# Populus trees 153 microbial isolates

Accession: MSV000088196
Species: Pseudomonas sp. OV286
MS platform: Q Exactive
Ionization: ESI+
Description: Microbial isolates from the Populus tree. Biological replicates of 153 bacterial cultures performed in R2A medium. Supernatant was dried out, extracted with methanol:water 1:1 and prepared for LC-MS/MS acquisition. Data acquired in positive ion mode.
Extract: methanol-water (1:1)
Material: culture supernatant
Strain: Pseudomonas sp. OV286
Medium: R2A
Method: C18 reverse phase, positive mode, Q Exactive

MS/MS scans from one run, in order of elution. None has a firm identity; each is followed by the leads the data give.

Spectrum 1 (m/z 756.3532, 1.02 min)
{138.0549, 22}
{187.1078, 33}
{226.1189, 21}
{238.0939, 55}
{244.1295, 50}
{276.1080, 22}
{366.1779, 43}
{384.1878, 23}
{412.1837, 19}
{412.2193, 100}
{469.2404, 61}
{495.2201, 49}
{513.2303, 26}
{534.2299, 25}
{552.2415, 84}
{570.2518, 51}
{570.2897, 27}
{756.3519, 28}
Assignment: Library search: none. No confident formula. Fragments with one fitting formula: 138.0549 C7H8NO2+.

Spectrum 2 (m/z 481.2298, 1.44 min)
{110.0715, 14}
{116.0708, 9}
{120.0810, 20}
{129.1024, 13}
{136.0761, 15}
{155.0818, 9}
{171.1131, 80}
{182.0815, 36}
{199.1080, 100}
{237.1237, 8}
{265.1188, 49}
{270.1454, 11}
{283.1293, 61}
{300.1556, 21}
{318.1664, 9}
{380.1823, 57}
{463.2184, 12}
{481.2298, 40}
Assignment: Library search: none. Candidate ion formulas, none certain: C22H33N4O8+ (score 0.54, explains 100%). Top candidate: [M+H]+ of C22H32N4O8. Under C22H33N4O8+: assigned ions: 463.2184 C22H31N4O7+, 380.1823 C18H26N3O6+, 318.1664 C13H24N3O6+, 300.1556 C13H22N3O5+, 283.1293 C13H19N2O5+, 270.1454 C12H20N3O4+, 265.1188 C13H17N2O4+, 237.1237 C12H17N2O3+, 199.1080 C9H15N2O3+, 182.0815 C9H12NO3+, 171.1131 C8H15N2O2+, 155.0818 C7H11N2O2+, 136.0761 C8H10NO+, 116.0708 C5H10NO2+, 110.0715 C5H8N3+. Precursor loses H2O to 463.2184.

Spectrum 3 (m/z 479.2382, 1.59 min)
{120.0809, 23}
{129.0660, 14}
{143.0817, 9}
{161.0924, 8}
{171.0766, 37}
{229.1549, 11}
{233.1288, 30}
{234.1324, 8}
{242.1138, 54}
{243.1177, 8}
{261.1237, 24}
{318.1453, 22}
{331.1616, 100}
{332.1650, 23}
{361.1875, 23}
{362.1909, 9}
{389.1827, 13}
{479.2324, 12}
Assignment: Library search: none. No confident formula. Fragments with one fitting formula: 171.0766 C7H11N2O3+, 161.0924 C6H13N2O3+, 143.0817 C6H11N2O2+, 129.0660 C5H9N2O2+.

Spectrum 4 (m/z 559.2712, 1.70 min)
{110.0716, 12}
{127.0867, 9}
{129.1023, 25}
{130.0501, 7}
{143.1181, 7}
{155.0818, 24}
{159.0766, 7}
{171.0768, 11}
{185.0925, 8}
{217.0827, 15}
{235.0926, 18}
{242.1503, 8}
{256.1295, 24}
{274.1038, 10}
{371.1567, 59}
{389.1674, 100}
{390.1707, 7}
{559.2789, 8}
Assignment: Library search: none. No confident formula. Fragments with one fitting formula: 171.0768 C7H11N2O3+, 159.0766 C6H11N2O3+, 155.0818 C7H11N2O2+, 143.1181 C7H15N2O+, 130.0501 C5H8NO3+, 127.0867 C6H11N2O+, 110.0716 C5H8N3+.

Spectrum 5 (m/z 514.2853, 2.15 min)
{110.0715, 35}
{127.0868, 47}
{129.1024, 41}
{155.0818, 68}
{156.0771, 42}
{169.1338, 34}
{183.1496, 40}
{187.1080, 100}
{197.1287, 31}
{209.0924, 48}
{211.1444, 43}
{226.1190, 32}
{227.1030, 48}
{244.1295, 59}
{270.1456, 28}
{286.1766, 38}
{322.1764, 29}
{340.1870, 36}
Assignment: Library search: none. No confident formula. Fragments with one fitting formula: 169.1338 C9H17N2O+, 156.0771 C6H10N3O2+, 155.0818 C7H11N2O2+, 127.0868 C6H11N2O+, 110.0715 C5H8N3+. Possible markers: 110.0715 (histidine immonium).

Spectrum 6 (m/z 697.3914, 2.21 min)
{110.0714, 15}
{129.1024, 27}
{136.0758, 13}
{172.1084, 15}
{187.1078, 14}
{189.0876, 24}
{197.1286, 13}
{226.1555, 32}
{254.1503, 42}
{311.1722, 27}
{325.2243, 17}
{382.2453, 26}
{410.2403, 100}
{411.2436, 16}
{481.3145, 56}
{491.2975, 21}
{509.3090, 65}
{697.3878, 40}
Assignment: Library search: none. No confident formula. Fragments with one fitting formula: 172.1084 C7H14N3O2+, 136.0758 C8H10NO+, 110.0714 C5H8N3+.

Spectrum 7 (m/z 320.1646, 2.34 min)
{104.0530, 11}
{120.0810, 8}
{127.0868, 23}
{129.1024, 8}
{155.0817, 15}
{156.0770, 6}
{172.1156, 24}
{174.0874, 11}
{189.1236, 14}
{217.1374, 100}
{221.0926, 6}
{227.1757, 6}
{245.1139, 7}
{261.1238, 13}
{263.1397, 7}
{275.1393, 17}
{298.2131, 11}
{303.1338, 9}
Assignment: Tentative composition C13H26N3O4S+. Likely class: Carboxylic acids and derivatives.
Candidates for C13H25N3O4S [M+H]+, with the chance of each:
  Met-Leu-Gly, CSCCC(N)C(=O)NC(CC(C)C)C(=O)NCC(=O)O (0.29)
  Met-Ile-Gly, CCC(C)C(NC(=O)C(N)CCSC)C(=O)NCC(=O)O (0.17)
  Leu-Met-Gly, CSCCC(NC(=O)C(N)CC(C)C)C(=O)NCC(=O)O (0.04)
  something else (0.50)
Peak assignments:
  104.0530 C4H10NS+
  127.0868 C6H11N2O+ (C7H15NO3S lost)
  155.0817 C7H11N2O2+ (C6H15NO2S lost)
  156.0770 C6H10N3O2+ (C7H16O2S lost)
  172.1156 C9H18NS+ (C4H8N2O4 lost)
  174.0874 C6H12N3O3+ (C7H14OS lost)
  189.1236 C8H17N2O3+ (C5H9NOS lost)
  217.1374 C10H21N2OS+ (C3H5NO3 lost)
  227.1757 C12H23N2O2+ (CH3NO2S lost)

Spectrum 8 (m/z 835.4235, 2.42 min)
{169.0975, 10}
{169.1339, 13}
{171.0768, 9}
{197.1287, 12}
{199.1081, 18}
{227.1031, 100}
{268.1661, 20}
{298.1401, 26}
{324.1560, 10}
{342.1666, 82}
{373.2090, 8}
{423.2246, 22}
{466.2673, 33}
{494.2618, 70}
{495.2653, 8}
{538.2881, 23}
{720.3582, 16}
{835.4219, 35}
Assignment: Tentative composition C38H59N8O13+. This ion alone may not settle the call.
Peak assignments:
  169.0975 C8H13N2O2+
  169.1339 C9H17N2O+
  171.0768 C7H11N2O3+
  197.1287 C10H17N2O2+
  199.1081 C9H15N2O3+
  227.1031 C10H15N2O4+
  268.1661 C13H22N3O3+
  298.1401 C13H20N3O5+
  466.2673 C22H36N5O6+
  835.4219 C38H59N8O13+ (precursor)

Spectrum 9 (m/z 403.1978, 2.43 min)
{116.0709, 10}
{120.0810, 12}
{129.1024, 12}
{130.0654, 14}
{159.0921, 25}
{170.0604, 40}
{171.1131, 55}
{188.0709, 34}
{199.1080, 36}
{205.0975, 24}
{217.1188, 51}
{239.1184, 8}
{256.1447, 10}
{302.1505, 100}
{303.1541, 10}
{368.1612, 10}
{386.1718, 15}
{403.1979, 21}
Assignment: Tentatively CC(O)C(NC(=O)C1CCCN1C(=O)C(N)Cc1c[nH]c2ccccc12)C(=O)O or a related isomer (C20H26N4O5, [M+H]+). Likely class: Carboxylic acids and derivatives.
Candidates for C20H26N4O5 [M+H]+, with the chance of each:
  CC(O)C(NC(=O)C1CCCN1C(=O)C(N)Cc1c[nH]c2ccccc12)C(=O)O (0.30)
  CC(O)C(N)C(=O)N1CCCC1C(=O)NC(Cc1c[nH]c2ccccc12)C(=O)O (0.18)
  CC(O)C(NC(=O)C1CCCN1)C(=O)NC(Cc1c[nH]c2ccccc12)C(=O)O (0.03)
  something else (0.49)
Peak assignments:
  116.0709 C5H10NO2+
  130.0654 C9H8N+
  159.0921 C10H11N2+
  170.0604 C11H8NO+
  171.1131 C8H15N2O2+
  188.0709 C11H10NO2+
  199.1080 C9H15N2O3+
  205.0975 C11H13N2O2+ (C9H14N2O3 lost)
  217.1188 C9H17N2O4+ (C11H10N2O lost)
  239.1184 C15H15N2O+ (C5H12N2O4 lost)
  256.1447 C15H18N3O+ (C5H9NO4 lost)
  302.1505 C16H20N3O3+ (C4H7NO2 lost)
  368.1612 C20H22N3O4+ (H2O + NH3 lost)
  386.1718 C20H24N3O5+ (NH3 lost)
  403.1979 C20H27N4O5+ (precursor)

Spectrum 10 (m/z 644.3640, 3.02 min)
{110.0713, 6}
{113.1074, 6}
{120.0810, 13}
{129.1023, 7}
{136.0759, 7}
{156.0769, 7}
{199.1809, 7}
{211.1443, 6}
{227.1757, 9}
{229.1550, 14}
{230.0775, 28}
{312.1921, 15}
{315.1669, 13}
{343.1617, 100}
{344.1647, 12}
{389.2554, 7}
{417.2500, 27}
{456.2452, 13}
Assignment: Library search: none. No confident formula. Fragments with one fitting formula: 156.0769 C6H10N3O2+, 136.0759 C8H10NO+, 113.1074 C6H13N2+, 110.0713 C5H8N3+.

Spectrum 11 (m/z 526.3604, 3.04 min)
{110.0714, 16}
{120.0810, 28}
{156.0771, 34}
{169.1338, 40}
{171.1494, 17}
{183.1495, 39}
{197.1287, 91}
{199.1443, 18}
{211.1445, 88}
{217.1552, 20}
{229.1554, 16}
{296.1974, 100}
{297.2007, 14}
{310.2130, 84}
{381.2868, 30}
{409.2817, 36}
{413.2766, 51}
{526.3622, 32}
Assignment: Likely formula C26H47N5O6 ([M+H]+, ion C26H48N5O6+).
Peak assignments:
  110.0714 C5H8N3+
  156.0771 C6H10N3O2+
  169.1338 C9H17N2O+
  171.1494 C9H19N2O+
  183.1495 C10H19N2O+
  197.1287 C10H17N2O2+
  199.1443 C10H19N2O2+
  211.1445 C11H19N2O2+
  217.1552 C10H21N2O3+
  229.1554 C11H21N2O3+
  296.1974 C15H26N3O3+
  310.2130 C16H28N3O3+
  381.2868 C20H37N4O3+ (C6H11NO3 lost)
  409.2817 C21H37N4O4+ (C5H11NO2 lost)
  413.2766 C20H37N4O5+ (C6H11NO lost)
  526.3622 C26H48N5O6+ (precursor)

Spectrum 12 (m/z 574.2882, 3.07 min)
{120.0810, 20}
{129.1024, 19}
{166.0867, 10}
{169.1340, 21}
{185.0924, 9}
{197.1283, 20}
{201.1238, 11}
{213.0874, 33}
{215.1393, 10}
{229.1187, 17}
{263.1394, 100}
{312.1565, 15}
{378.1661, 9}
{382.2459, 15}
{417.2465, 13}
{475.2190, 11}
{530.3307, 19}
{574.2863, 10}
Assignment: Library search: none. Candidate ion formulas, none certain: C28H40N5O8+ (score 0.08, explains 95%). Fragments with one fitting formula: 169.1340 C9H17N2O+, 166.0867 C9H12NO2+.

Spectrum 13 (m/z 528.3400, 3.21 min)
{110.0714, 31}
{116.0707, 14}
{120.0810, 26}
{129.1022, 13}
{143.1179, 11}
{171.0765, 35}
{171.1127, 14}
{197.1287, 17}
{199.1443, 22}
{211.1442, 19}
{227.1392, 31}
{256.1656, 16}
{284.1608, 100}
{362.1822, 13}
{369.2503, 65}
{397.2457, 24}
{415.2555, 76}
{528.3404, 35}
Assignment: Tentative composition C25H46N5O7+.
Peak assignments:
  110.0714 C5H8N3+
  116.0707 C5H10NO2+
  143.1179 C7H15N2O+
  171.0765 C7H11N2O3+
  171.1127 C8H15N2O2+
  197.1287 C10H17N2O2+
  199.1443 C10H19N2O2+
  211.1442 C11H19N2O2+
  227.1392 C11H19N2O3+
  256.1656 C12H22N3O3+
  284.1608 C13H22N3O4+
  369.2503 C18H33N4O4+ (C7H13NO3 lost)
  397.2457 C19H33N4O5+ (C6H13NO2 lost)
  415.2555 C19H35N4O6+ (C6H11NO lost)
  528.3404 C25H46N5O7+ (precursor)

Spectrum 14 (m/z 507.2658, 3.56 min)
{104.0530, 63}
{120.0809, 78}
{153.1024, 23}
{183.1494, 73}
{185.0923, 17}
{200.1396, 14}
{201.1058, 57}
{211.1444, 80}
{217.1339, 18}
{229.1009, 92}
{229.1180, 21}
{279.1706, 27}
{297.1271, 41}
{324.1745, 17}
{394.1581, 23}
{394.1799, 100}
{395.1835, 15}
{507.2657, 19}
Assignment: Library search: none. No confident formula. Fragments with one fitting formula: 153.1024 C8H13N2O+.

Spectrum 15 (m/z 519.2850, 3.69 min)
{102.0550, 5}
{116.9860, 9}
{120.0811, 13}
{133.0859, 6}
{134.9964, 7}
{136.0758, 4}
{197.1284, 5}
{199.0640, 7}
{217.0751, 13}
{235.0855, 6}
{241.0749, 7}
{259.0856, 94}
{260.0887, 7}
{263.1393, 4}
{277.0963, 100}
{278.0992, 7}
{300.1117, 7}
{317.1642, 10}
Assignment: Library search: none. No confident formula. Fragments with one fitting formula: 133.0859 C6H13O3+.

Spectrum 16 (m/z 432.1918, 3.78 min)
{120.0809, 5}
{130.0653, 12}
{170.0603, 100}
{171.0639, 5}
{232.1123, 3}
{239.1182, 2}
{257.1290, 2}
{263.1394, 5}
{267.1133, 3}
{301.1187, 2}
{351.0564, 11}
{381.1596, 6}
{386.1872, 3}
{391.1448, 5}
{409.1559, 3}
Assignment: Tentative composition C25H26N3O4+.
Peak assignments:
  130.0653 C9H8N+
  170.0603 C11H8NO+
  263.1394 C14H19N2O3+ (C11H7NO lost)

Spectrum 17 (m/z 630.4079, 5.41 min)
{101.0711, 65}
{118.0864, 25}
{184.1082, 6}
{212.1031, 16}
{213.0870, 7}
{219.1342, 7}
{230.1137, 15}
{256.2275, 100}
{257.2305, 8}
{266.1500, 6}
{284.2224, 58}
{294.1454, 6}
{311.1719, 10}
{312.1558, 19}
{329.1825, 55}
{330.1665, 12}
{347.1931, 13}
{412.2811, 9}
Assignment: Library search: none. Candidate ion formulas, none certain: C33H57N3NaO7+ (score 0.61, explains 97%); C30H56N5O9+ (score 0.21, explains 97%). Top candidate: [M+Na]+ of C33H57N3O7. Under C33H57N3NaO7+: assigned ions: 347.1931 C17H28N2NaO4+, 330.1665 C14H24N3O6+, 329.1825 C17H26N2NaO3+, 312.1558 C14H22N3O5+, 294.1454 C14H20N3O4+, 284.2224 C16H30NO3+, 266.1500 C13H20N3O3+, 256.2275 C15H30NO2+, 230.1137 C9H16N3O4+, 219.1342 C9H19N2O4+, 213.0870 C9H13N2O4+, 212.1031 C9H14N3O3+, 184.1082 C8H14N3O2+, 118.0864 C5H12NO2+, 101.0711 C4H9N2O+.

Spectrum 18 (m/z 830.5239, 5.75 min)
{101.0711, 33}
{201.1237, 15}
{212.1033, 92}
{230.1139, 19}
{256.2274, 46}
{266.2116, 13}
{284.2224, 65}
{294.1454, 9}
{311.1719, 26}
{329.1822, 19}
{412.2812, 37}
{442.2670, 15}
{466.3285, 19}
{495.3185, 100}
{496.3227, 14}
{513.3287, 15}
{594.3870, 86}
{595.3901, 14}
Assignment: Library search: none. No confident formula. Fragments with one fitting formula: 101.0711 C4H9N2O+.

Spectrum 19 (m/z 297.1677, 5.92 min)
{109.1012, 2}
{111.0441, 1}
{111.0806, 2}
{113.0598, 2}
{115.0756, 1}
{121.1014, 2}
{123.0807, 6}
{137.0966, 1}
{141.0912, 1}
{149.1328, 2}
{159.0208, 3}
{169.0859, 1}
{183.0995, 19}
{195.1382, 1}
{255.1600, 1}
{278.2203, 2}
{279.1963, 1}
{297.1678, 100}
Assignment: Tentative composition C14H26NaO5+.
Peak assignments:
  109.1012 C8H13+ (C6H13NaO5 lost)
  111.0441 C6H7O2+ (C8H19NaO3 lost)
  111.0806 C7H11O+ (C7H15NaO4 lost)
  113.0598 C6H9O2+ (C8H17NaO3 lost)
  115.0756 C6H11O2+ (C8H15NaO3 lost)
  121.1014 C9H13+ (C5H13NaO5 lost)
  123.0807 C8H11O+ (C6H15NaO4 lost)
  137.0966 C9H13O+ (C5H13NaO4 lost)
  141.0912 C8H13O2+ (C6H13NaO3 lost)
  149.1328 C11H17+ (C3H9NaO5 lost)
  169.0859 C9H13O3+ (C5H13NaO2 lost)
  183.0995 C8H16NaO3+ (C6H10O2 lost)
  195.1382 C12H19O2+ (C2H7NaO3 lost)
  255.1600 C14H23O4+ (H3NaO lost)
  297.1678 C14H26NaO5+ (precursor)

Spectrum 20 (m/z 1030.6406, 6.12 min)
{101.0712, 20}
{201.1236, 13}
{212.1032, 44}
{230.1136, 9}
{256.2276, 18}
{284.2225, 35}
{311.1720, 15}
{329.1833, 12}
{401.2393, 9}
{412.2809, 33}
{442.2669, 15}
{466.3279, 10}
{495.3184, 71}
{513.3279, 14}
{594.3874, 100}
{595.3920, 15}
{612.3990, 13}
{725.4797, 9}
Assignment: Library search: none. No confident formula. Fragments with one fitting formula: 101.0712 C4H9N2O+.

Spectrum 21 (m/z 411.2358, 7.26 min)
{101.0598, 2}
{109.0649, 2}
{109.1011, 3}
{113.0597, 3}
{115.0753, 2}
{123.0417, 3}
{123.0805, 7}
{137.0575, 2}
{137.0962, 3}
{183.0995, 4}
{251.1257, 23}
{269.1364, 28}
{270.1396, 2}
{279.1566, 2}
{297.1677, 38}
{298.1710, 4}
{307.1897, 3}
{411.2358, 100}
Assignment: Tentative composition C20H36NaO7+.
Peak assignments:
  101.0598 C5H9O2+
  109.0649 C7H9O+
  109.1011 C8H13+
  113.0597 C6H9O2+
  115.0753 C6H11O2+
  123.0417 C5H8NaO2+
  123.0805 C8H11O+
  137.0575 C6H10NaO2+
  137.0962 C9H13O+
  183.0995 C8H16NaO3+
  251.1257 C12H20NaO4+ (C8H16O3 lost)
  269.1364 C12H22NaO5+ (C8H14O2 lost)
  279.1566 C14H24NaO4+ (C6H12O3 lost)
  297.1677 C14H26NaO5+ (C6H10O2 lost)
  307.1897 C18H27O4+ (C2H9NaO3 lost)
  411.2358 C20H36NaO7+ (precursor)
